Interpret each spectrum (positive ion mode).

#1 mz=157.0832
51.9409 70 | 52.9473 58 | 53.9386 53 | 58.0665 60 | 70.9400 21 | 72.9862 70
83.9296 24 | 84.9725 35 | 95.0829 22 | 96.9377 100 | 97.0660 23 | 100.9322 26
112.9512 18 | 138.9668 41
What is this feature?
Likely inorganic or metal-containing ion. This scan alone may not settle the call. (p = 0.78). RT = 115.6 min

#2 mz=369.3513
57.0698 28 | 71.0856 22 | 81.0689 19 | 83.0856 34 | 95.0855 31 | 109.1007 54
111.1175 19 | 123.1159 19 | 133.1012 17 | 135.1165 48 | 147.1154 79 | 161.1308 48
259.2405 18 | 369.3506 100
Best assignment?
Ion formula C27H45+; adduct and structure open. Class: Steroids and steroid derivatives. (p = 1.00). RT = 115.7 min.
Assigned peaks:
57.0698: C4H9+
71.0856: C5H11+
81.0689: C6H9+
83.0856: C6H11+
95.0855: C7H11+
109.1007: C8H13+
111.1175: C8H15+
123.1159: C9H15+
133.1012: C10H13+
135.1165: C10H15+
259.2405: C19H31+
369.3506: C27H45+ precursor

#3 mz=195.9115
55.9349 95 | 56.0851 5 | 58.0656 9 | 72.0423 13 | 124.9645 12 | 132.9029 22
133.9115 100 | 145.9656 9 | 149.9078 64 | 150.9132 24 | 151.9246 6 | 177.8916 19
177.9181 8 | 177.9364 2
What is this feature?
Likely inorganic or metal-containing ion. (p = 0.80). RT = 115.7 min

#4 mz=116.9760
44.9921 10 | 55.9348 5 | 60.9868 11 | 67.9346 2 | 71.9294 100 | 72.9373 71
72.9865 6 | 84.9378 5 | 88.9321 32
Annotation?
Likely inorganic or metal-containing ion. (p = 0.80). RT = 115.8 min

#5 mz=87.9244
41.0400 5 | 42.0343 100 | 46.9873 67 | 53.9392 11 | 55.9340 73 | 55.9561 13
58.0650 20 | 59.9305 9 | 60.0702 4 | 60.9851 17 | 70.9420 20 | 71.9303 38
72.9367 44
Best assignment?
Likely inorganic or metal-containing ion. (p = 0.80). RT = 115.9 min

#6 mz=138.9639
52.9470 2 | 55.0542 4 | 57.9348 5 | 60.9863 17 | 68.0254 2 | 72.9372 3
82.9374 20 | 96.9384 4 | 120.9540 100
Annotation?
Likely inorganic or metal-containing ion. (p = 0.80). RT = 115.9 min

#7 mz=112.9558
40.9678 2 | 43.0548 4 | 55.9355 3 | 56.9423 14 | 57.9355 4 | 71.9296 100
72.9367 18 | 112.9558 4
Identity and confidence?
Likely inorganic or metal-containing ion. (p = 0.80). RT = 115.9 min

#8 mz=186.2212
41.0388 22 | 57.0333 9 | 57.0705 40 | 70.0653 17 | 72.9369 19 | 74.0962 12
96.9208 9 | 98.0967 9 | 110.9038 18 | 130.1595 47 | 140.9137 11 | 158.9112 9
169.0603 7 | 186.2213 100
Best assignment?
Ion formula C12H28N+; adduct and structure open. RT = 116.0 min

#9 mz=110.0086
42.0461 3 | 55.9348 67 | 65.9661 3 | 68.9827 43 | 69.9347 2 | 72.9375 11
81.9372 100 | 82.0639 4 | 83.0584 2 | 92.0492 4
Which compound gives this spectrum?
Likely inorganic or metal-containing ion. (p = 0.80). RT = 116.1 min

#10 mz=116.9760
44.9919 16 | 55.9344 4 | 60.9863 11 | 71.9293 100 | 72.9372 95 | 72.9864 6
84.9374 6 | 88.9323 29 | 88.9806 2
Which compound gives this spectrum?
Likely inorganic or metal-containing ion. (p = 0.80). RT = 116.4 min

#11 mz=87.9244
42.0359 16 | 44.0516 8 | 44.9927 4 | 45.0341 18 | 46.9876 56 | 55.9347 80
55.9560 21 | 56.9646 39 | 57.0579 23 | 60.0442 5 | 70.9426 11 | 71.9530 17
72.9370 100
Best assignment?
Likely inorganic or metal-containing ion. (p = 0.80). RT = 116.5 min

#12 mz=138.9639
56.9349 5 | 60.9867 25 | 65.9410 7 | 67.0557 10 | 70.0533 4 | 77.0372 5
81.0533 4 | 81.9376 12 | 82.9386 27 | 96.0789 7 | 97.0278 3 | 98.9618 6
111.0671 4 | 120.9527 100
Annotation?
Likely inorganic or metal-containing ion. (p = 0.80). RT = 116.5 min

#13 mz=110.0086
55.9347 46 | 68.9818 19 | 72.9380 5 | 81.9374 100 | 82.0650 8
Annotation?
Likely inorganic or metal-containing ion. (p = 0.80). RT = 116.6 min

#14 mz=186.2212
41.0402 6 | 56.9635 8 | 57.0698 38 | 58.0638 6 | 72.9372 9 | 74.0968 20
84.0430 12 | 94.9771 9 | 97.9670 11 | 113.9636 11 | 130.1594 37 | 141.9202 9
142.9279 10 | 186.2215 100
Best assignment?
Ion formula C12H28N+; adduct and structure open. RT = 116.6 min

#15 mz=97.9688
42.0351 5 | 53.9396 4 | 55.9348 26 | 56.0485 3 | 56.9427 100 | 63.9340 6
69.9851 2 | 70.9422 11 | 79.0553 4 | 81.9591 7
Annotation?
Likely inorganic or metal-containing ion. (p = 0.80). RT = 116.6 min

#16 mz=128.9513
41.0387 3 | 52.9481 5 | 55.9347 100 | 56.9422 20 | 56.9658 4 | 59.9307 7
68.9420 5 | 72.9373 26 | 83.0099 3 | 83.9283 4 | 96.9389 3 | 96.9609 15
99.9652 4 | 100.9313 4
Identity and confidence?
Likely inorganic or metal-containing ion. (p = 0.80). RT = 116.6 min

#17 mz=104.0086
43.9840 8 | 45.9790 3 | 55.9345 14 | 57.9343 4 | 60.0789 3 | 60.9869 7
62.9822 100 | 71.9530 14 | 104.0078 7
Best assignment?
Likely inorganic or metal-containing ion. (p = 0.80). RT = 116.7 min

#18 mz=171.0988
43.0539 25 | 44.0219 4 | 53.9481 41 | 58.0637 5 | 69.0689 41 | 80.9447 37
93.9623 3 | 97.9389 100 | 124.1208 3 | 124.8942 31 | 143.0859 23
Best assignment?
Low-mass fragments fit 43.0539 C3H7+. RT = 116.7 min

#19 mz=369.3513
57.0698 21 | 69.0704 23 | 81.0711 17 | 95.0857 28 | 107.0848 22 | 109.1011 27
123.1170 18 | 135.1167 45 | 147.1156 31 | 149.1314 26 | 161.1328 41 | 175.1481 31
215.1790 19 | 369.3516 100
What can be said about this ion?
Tentatively Cholesterol, CC(C)CCCC(C)C1CCC2C3CC=C4CC(O)CCC4(C)C3CCC12C (C27H46O, [M+H-H2O]+). Class: Steroids and steroid derivatives. (p = 0.59). RT = 116.8 min.
Assigned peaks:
57.0698: C4H9+
69.0704: C5H9+
95.0857: C7H11+
107.0848: C8H11+
109.1011: C8H13+
123.1170: C9H15+
135.1167: C10H15+
147.1156: C11H15+
149.1314: C11H17+
161.1328: C12H17+
175.1481: C13H19+
215.1790: C16H23+
369.3516: C27H45+ precursor
Chance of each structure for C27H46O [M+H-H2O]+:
Cholesterol, CC(C)CCCC(C)C1CCC2C3CC=C4CC(O)CCC4(C)C3CCC12C: 0.59
something else: 0.41

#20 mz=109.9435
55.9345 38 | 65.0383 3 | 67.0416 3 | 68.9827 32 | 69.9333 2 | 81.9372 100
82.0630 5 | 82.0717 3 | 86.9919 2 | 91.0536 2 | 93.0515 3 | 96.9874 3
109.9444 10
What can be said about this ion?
Likely inorganic or metal-containing ion. (p = 0.80). RT = 116.9 min

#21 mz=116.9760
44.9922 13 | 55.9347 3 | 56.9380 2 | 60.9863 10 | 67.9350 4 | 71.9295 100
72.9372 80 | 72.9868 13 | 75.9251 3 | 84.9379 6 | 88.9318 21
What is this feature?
Likely inorganic or metal-containing ion. (p = 0.80). RT = 117.0 min

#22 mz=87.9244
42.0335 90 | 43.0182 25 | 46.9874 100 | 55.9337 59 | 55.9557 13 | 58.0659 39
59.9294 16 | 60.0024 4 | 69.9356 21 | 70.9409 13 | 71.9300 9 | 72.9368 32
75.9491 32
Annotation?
Likely inorganic or metal-containing ion. (p = 0.80). RT = 117.0 min

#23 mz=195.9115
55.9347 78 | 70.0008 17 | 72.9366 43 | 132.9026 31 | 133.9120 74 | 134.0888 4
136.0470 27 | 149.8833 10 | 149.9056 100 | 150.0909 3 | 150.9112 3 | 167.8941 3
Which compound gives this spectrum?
Likely inorganic or metal-containing ion. (p = 0.80). RT = 117.1 min

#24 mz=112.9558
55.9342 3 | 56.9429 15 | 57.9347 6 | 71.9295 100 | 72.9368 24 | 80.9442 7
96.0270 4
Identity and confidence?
Likely inorganic or metal-containing ion. (p = 0.80). RT = 117.1 min

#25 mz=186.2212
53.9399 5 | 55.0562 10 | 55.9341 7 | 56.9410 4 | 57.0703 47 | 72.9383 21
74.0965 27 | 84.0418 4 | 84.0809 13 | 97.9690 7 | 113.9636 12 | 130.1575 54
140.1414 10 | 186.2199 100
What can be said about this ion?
Ion formula C12H28N+; adduct and structure open. This scan alone may not settle the call. RT = 117.1 min

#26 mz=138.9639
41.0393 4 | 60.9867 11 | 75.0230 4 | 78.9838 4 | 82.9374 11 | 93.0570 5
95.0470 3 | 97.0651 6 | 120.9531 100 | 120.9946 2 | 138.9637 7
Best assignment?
Likely inorganic or metal-containing ion. (p = 0.80). RT = 117.2 min

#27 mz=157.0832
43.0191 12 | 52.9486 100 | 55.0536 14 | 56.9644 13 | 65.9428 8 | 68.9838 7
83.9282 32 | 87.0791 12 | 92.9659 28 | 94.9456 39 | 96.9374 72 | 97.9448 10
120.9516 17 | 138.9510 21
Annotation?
Likely inorganic or metal-containing ion. (p = 0.80). RT = 117.4 min

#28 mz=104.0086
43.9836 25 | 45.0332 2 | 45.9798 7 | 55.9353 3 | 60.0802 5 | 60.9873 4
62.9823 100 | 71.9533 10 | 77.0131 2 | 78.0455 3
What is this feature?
Likely inorganic or metal-containing ion. (p = 0.80). RT = 117.4 min

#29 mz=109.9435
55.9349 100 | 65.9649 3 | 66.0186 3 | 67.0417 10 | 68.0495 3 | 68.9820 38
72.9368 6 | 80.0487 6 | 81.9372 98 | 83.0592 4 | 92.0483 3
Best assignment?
Likely inorganic or metal-containing ion. (p = 0.80). RT = 117.4 min

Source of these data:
Source: Homo sapiens
Mass spectrometer: 6545 Q-TOF LC/MS
Study: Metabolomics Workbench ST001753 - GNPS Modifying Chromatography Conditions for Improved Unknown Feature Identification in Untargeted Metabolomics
Keywords: GNPS
MassIVE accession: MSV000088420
